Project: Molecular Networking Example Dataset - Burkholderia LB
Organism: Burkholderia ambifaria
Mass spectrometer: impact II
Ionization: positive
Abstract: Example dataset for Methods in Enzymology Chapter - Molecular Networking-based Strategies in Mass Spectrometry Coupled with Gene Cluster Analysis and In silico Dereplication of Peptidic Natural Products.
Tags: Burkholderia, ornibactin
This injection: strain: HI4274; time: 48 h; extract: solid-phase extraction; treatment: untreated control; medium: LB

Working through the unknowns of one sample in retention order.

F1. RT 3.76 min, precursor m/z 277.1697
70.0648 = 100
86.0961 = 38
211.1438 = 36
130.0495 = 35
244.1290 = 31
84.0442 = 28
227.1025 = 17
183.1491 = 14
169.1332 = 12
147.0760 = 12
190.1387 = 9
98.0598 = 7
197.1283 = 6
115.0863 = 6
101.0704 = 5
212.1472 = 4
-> By mass alone: 115.0863 C5H11N2O+, 101.0704 C4H9N2O+, 86.0961 C5H12N+, 84.0442 C4H6NO+, 70.0648 C4H8N+.

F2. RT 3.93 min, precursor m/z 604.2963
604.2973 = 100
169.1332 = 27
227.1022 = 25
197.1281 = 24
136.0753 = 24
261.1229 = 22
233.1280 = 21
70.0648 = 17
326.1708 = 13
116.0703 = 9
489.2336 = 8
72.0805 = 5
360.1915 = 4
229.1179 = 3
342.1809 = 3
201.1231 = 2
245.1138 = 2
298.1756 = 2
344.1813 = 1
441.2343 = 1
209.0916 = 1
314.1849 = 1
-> [M+H]+ of C29H41N5O9; probably beta-casochemotide-1, CC(C)C(NC(=O)C1CCCN1C(=O)C(N)Cc1ccc(O)cc1)C(=O)NC(CCC(=O)O)C(=O)N1CCCC1C(=O)O or a near isomer. (p = 0.78).
Ranked candidates for C29H41N5O9 [M+H]+: beta-casochemotide-1, CC(C)C(NC(=O)C1CCCN1C(=O)C(N)Cc1ccc(O)cc1)C(=O)NC(CCC(=O)O)C(=O)N1CCCC1C(=O)O 0.78 | something else 0.22
Peak formulas, by exact mass: 70.0648 = C4H8N+ | 72.0805 = C4H10N+ | 116.0703 = C5H10NO2+ | 136.0753 = C8H10NO+ | 169.1332 = C9H17N2O+ | 197.1281 = C10H17N2O2+ | 201.1231 = C9H17N2O3+ | 209.0916 = C10H13N2O3+ | 227.1022 = C10H15N2O4+ | 229.1179 = C10H17N2O4+ | 233.1280 = C13H17N2O2+ | 245.1138 = C10H17N2O5+ | 261.1229 = C14H17N2O3+ | 298.1756 = C14H24N3O4+ | 314.1849 = C18H24N3O2+ | 326.1708 = C15H24N3O5+ | 342.1809 = C19H24N3O3+ | 344.1813 = C15H26N3O6+ | 360.1915 = C19H26N3O4+ | 489.2336 = C24H33N4O7+ | 604.2973 = C29H42N5O9+ (precursor)

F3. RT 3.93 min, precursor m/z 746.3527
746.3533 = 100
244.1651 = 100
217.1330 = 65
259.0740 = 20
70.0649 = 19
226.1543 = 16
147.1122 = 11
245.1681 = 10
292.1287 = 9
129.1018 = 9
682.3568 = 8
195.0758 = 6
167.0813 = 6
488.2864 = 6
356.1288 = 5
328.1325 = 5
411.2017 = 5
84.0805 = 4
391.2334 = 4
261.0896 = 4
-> Likely formula C35H51N7O9S ([M+H]+, ion C35H52N7O9S+). Class: Polypeptides. (p = 0.88).
Ranked candidates for C35H51N7O9S [M+H]+: CS(=O)CCC(NC(=O)C1CCC(=O)N1)C(=O)N1CCCC1C(=O)NC(Cc1ccccc1)C(=O)N1CCCC1C(=O)NC(CCCCN)C(=O)O (in silico) 0.20 | something else 0.80
Peak formulas, by exact mass: 70.0649 = C4H8N+ | 84.0805 = C5H10N+ | 129.1018 = C6H13N2O+ | 147.1122 = C6H15N2O2+ | 167.0813 = C8H11N2O2+ | 195.0758 = C9H11N2O3+ | 217.1330 = C13H17N2O+ | 226.1543 = C11H20N3O2+ | 244.1651 = C11H22N3O3+ | 746.3533 = C35H52N7O9S+ (precursor)

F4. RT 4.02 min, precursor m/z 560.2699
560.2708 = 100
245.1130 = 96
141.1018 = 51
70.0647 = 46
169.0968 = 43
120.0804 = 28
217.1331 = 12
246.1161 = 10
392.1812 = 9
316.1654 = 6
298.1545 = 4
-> [M+H]+ of C27H37N5O8; probably CC(N)C(=O)N1CCCC1C(=O)NC(Cc1ccccc1)C(=O)N1CCCC1C(=O)NC(CCC(=O)O)C(=O)O or a near isomer. (p = 0.77).
Ranked candidates for C27H37N5O8 [M+H]+: CC(N)C(=O)N1CCCC1C(=O)NC(Cc1ccccc1)C(=O)N1CCCC1C(=O)NC(CCC(=O)O)C(=O)O 0.77 | something else 0.23
Peak formulas, by exact mass: 70.0647 = C4H8N+ | 120.0804 = C8H10N+ | 141.1018 = C7H13N2O+ | 169.0968 = C8H13N2O2+ | 217.1331 = C13H17N2O+ | 245.1130 = C10H17N2O5+ | 298.1545 = C17H20N3O2+ | 316.1654 = C17H22N3O3+ | 392.1812 = C19H26N3O6+ | 560.2708 = C27H38N5O8+ (precursor)

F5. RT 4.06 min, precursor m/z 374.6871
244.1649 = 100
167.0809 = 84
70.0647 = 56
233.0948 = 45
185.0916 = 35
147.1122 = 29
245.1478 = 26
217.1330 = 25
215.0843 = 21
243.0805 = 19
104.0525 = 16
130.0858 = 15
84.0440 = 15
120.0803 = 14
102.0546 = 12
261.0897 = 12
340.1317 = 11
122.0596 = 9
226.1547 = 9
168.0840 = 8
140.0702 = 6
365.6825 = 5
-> By mass alone: 120.0803 C8H10N+, 102.0546 C4H8NO2+, 84.0440 C4H6NO+, 70.0647 C4H8N+.

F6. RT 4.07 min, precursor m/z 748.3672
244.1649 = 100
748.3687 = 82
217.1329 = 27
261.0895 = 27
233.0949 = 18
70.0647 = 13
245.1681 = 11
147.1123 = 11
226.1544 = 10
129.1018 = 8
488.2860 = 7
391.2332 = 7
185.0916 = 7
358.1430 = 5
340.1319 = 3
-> [M+H]+ of C35H53N7O9S; probably CSCCC(NC(=O)C(N)CCC(=O)O)C(=O)N1CCCC1C(=O)NC(Cc1ccccc1)C(=O)N1CCCC1C(=O)NC(CCCCN)C(=O)O or a near isomer. Class: Polypeptides. (p = 0.76).
Ranked candidates for C35H53N7O9S [M+H]+: CSCCC(NC(=O)C(N)CCC(=O)O)C(=O)N1CCCC1C(=O)NC(Cc1ccccc1)C(=O)N1CCCC1C(=O)NC(CCCCN)C(=O)O 0.76 | something else 0.24
Peak formulas, by exact mass: 70.0647 = C4H8N+ | 129.1018 = C6H13N2O+ | 147.1123 = C6H15N2O2+ | 185.0916 = C8H13N2O3+ | 217.1329 = C13H17N2O+ | 226.1544 = C11H20N3O2+ | 244.1649 = C11H22N3O3+ | 748.3687 = C35H54N7O9S+ (precursor)

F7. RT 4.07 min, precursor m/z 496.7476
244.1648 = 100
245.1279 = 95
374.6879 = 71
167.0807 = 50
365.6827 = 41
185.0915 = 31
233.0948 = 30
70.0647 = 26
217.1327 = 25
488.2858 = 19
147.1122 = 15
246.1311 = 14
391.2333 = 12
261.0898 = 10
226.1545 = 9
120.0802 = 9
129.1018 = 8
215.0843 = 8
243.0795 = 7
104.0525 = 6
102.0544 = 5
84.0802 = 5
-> By mass alone: 120.0802 C8H10N+, 102.0544 C4H8NO2+, 84.0802 C5H10N+, 70.0647 C4H8N+.

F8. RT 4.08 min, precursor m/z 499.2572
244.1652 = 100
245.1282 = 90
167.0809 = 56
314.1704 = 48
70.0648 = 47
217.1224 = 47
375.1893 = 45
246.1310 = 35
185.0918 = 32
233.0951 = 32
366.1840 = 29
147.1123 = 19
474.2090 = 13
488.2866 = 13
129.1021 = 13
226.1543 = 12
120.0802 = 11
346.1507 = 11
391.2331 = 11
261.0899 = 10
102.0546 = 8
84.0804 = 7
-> By mass alone: 120.0802 C8H10N+, 102.0546 C4H8NO2+, 84.0804 C5H10N+, 70.0648 C4H8N+.

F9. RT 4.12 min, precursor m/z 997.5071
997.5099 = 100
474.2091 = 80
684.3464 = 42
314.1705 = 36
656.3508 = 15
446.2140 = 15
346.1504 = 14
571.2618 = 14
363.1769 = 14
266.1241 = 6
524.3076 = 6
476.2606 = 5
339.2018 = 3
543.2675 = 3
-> Likely formula C46H68N12O13 ([M+H]+, ion C46H69N12O13+). (p = 0.73).
Ranked candidates for C46H68N12O13 [M+H]+: CC(C)CC(NC(=O)C1CCCN1C(=O)C(CCC(N)=O)NC(=O)C(Cc1cnc[nH]1)NC(=O)C1CCCN1C(=O)C1CCC(=O)N1)C(=O)N1CCCC1C(=O)N1CCCC1C(=O)NC(C(=O)O)C(C)O (in silico) 0.08 | CCC(C)C(NC(=O)C1CCCN1C(=O)C(CCC(N)=O)NC(=O)C(Cc1cnc[nH]1)NC(=O)C1CCCN1C(=O)C1CCC(=O)N1)C(=O)N1CCCC1C(=O)N1CCCC1C(=O)NC(C(=O)O)C(C)O (in silico) 0.03 | something else 0.89

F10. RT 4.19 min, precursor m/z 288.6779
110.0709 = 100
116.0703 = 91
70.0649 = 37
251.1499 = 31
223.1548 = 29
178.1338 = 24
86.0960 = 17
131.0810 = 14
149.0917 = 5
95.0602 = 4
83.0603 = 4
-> By mass alone: 86.0960 C5H12N+, 70.0649 C4H8N+.

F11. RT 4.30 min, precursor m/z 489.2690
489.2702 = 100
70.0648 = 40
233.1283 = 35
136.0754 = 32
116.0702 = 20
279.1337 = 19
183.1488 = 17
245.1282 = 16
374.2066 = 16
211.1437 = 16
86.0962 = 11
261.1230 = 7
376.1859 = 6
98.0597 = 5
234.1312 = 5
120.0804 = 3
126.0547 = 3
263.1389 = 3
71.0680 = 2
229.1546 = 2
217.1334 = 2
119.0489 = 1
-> [M+H]+ of C25H36N4O6; a weak lead is CC(C)CC(N)C(=O)N1CCCC1C(=O)NC(Cc1ccc(O)cc1)C(=O)N1CCCC1C(=O)O or something close to it. (p = 0.66).
Ranked candidates for C25H36N4O6 [M+H]+: CC(C)CC(N)C(=O)N1CCCC1C(=O)NC(Cc1ccc(O)cc1)C(=O)N1CCCC1C(=O)O 0.66 | CCC(C)C(N)C(=O)N1CCCC1C(=O)NC(Cc1ccc(O)cc1)C(=O)N1CCCC1C(=O)O (in silico) 0.04 | something else 0.30
Peak formulas, by exact mass: 70.0648 = C4H8N+ | 86.0962 = C5H12N+ | 98.0597 = C5H8NO+ | 116.0702 = C5H10NO2+ | 120.0804 = C8H10N+ | 126.0547 = C6H8NO2+ | 136.0754 = C8H10NO+ | 183.1488 = C10H19N2O+ | 211.1437 = C11H19N2O2+ | 229.1546 = C11H21N2O3+ | 233.1283 = C13H17N2O2+ | 245.1282 = C14H17N2O2+ | 261.1230 = C14H17N2O3+ | 263.1389 = C14H19N2O3+ | 279.1337 = C14H19N2O4+ | 374.2066 = C20H28N3O4+ | 376.1859 = C19H26N3O5+ | 489.2702 = C25H37N4O6+ (precursor)

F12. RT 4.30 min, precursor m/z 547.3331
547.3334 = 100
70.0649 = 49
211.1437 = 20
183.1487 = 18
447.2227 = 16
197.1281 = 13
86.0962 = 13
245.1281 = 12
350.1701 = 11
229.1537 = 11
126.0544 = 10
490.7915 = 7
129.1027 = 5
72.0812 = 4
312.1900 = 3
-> By mass alone: 129.1027 C6H13N2O+, 86.0962 C5H12N+, 72.0812 C4H10N+, 70.0649 C4H8N+.

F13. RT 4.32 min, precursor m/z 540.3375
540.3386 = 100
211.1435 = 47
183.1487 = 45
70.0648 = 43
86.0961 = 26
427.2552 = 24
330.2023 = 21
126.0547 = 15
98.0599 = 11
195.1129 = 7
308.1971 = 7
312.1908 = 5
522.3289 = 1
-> [M+H]+ of C26H45N5O7; a weak lead is CCC(C)C(N)C(=O)N1CCCC1C(=O)N1CCCC1C(=O)NC(CC(C)C)C(=O)NC(C(=O)O)C(C)O or something close to it. Class: Polypeptides. (p = 0.52).
Ranked candidates for C26H45N5O7 [M+H]+: CCC(C)C(N)C(=O)N1CCCC1C(=O)N1CCCC1C(=O)NC(CC(C)C)C(=O)NC(C(=O)O)C(C)O 0.28 | CCC(C)C(N)C(=O)N1CCCC1C(=O)N1CCCC1C(=O)NC(C(=O)NC(C(=O)O)C(C)O)C(C)CC (in silico) 0.03 | CC(C)CC(N)C(=O)N1CCCC1C(=O)N1CCCC1C(=O)NC(CC(C)C)C(=O)NC(C(=O)O)C(C)O (in silico) 0.03 | something else 0.66
Peak formulas, by exact mass: 70.0648 = C4H8N+ | 86.0961 = C5H12N+ | 98.0599 = C5H8NO+ | 126.0547 = C6H8NO2+ | 183.1487 = C10H19N2O+ | 195.1129 = C10H15N2O2+ | 211.1435 = C11H19N2O2+ | 308.1971 = C16H26N3O3+ | 312.1908 = C15H26N3O4+ | 330.2023 = C15H28N3O5+ | 540.3386 = C26H46N5O7+ (precursor)

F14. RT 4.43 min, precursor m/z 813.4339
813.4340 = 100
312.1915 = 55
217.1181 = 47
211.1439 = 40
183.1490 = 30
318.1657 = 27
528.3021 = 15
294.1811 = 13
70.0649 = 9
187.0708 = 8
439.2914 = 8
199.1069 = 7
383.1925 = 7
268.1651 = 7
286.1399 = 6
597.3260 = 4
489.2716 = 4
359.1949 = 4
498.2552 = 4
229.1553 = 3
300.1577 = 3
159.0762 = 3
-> Tentative composition C36H61N8O13+. (p = 0.69).
Peak formulas, by exact mass: 70.0649 = C4H8N+ | 159.0762 = C6H11N2O3+ | 183.1490 = C10H19N2O+ | 199.1069 = C9H15N2O3+ | 211.1439 = C11H19N2O2+ | 229.1553 = C11H21N2O3+ | 268.1651 = C13H22N3O3+ | 294.1811 = C15H24N3O3+ | 813.4340 = C36H61N8O13+ (precursor)

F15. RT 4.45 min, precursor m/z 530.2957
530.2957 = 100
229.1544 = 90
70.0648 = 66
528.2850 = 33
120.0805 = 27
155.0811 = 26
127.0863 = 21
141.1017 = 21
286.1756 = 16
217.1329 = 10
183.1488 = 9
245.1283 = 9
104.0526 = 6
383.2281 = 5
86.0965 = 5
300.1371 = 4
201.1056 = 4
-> [M+H]+ of C27H39N5O6; a weak lead is CCC(C)C(NC(=O)C1CCCN1C(=O)CNC(=O)C1CCCN1C(=O)C(N)Cc1ccccc1)C(=O)O or something close to it. Class: Polypeptides. (p = 0.52).
Ranked candidates for C27H39N5O6 [M+H]+: CCC(C)C(NC(=O)C1CCCN1C(=O)CNC(=O)C1CCCN1C(=O)C(N)Cc1ccccc1)C(=O)O 0.26 | CC(C)CC(NC(=O)C1CCCN1C(=O)CNC(=O)C1CCCN1C(=O)C(N)Cc1ccccc1)C(=O)O (in silico) 0.06 | something else 0.68
Peak formulas, by exact mass: 70.0648 = C4H8N+ | 86.0965 = C5H12N+ | 120.0805 = C8H10N+ | 127.0863 = C6H11N2O+ | 141.1017 = C7H13N2O+ | 155.0811 = C7H11N2O2+ | 183.1488 = C10H19N2O+ | 217.1329 = C13H17N2O+ | 229.1544 = C11H21N2O3+ | 245.1283 = C14H17N2O2+ | 286.1756 = C13H24N3O4+ | 383.2281 = C18H31N4O5+ | 530.2957 = C27H40N5O6+ (precursor)

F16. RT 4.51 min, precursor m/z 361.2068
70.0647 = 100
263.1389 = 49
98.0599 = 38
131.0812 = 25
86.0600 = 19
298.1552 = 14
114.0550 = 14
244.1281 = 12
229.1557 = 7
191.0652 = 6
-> Tentative composition C15H29N4O6+. The call may need more than this one scan. (p = 0.74).
Ranked candidates for C15H28N4O6 [M+H]+: Lys-Val-Asp, CC(C)C(NC(=O)C(N)CCCCN)C(=O)NC(CC(=O)O)C(=O)O 0.11 | something else 0.89
Peak formulas, by exact mass: 70.0647 = C4H8N+ | 86.0600 = C4H8NO+ | 98.0599 = C5H8NO+ | 114.0550 = C5H8NO2+ | 131.0812 = C5H11N2O2+ | 191.0652 = C6H11N2O5+ | 229.1557 = C11H21N2O3+ | 244.1281 = C10H18N3O4+ | 263.1389 = C14H19N2O3+ (loss of CH10N2O3)

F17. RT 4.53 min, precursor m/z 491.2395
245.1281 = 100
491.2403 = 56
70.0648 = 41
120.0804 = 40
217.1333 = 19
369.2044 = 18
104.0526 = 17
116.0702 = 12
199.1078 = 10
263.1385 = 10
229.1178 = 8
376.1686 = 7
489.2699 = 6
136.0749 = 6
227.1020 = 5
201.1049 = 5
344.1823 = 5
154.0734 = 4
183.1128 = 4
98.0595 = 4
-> By mass alone: 120.0804 C8H10N+, 116.0702 C5H10NO2+, 70.0648 C4H8N+.

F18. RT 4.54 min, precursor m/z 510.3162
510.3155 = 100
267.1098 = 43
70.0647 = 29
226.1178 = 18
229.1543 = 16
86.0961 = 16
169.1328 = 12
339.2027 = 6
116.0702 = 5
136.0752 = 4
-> By mass alone: 116.0702 C5H10NO2+, 86.0961 C5H12N+, 70.0647 C4H8N+.

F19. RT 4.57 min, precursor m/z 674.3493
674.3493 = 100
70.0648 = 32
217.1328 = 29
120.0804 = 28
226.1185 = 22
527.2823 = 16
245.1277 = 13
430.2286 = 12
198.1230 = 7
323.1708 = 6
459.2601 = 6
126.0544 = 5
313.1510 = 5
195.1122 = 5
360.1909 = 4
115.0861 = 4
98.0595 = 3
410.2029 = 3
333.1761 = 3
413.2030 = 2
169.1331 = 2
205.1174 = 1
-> [M+H]+ of C32H47N7O9; probably CC(C)C(NC(=O)C(CO)NC(=O)C(CCC(N)=O)NC(=O)C1CCCN1C(=O)C1CCCN1C(=O)C(N)Cc1ccccc1)C(=O)O or a near isomer. Class: Polypeptides. (p = 0.75).
Ranked candidates for C32H47N7O9 [M+H]+: CC(C)C(NC(=O)C(CO)NC(=O)C(CCC(N)=O)NC(=O)C1CCCN1C(=O)C1CCCN1C(=O)C(N)Cc1ccccc1)C(=O)O 0.75 | something else 0.25
Peak formulas, by exact mass: 70.0648 = C4H8N+ | 98.0595 = C5H8NO+ | 115.0861 = C5H11N2O+ | 120.0804 = C8H10N+ | 126.0544 = C6H8NO2+ | 169.1331 = C9H17N2O+ | 195.1122 = C10H15N2O2+ | 198.1230 = C9H16N3O2+ | 217.1328 = C13H17N2O+ | 226.1185 = C10H16N3O3+ | 245.1277 = C14H17N2O2+ | 333.1761 = C13H25N4O6+ | 430.2286 = C18H32N5O7+ | 674.3493 = C32H48N7O9+ (precursor)

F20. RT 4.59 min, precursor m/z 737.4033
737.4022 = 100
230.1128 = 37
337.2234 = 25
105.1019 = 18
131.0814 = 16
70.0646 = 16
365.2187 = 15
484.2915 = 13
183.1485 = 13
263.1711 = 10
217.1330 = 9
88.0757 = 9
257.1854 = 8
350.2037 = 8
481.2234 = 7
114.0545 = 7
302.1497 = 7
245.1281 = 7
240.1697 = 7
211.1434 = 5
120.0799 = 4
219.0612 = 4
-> By mass alone: 114.0545 C5H8NO2+, 105.1019 C4H13N2O+, 88.0757 C4H10NO+, 70.0646 C4H8N+.

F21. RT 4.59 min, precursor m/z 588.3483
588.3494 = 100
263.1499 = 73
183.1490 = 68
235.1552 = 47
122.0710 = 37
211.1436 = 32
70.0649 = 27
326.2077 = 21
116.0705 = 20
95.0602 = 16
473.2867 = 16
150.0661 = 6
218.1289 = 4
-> Tentative composition C29H46N7O6+. This scan alone may not settle the call. (p = 0.69).
Peak formulas, by exact mass: 70.0649 = C4H8N+ | 95.0602 = C5H7N2+ | 116.0705 = C5H10NO2+ | 122.0710 = C6H8N3+ | 150.0661 = C7H8N3O+ | 183.1490 = C10H19N2O+ | 211.1436 = C11H19N2O2+ | 218.1289 = C12H16N3O+ | 588.3494 = C29H46N7O6+ (precursor)

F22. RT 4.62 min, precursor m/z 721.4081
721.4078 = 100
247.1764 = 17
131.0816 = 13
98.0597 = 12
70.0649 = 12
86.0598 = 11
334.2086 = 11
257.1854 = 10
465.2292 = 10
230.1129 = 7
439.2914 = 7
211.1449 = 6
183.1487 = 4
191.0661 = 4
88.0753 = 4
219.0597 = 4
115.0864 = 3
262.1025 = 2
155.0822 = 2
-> By mass alone: 115.0864 C5H11N2O+, 88.0753 C4H10NO+, 86.0598 C4H8NO+, 70.0649 C4H8N+.
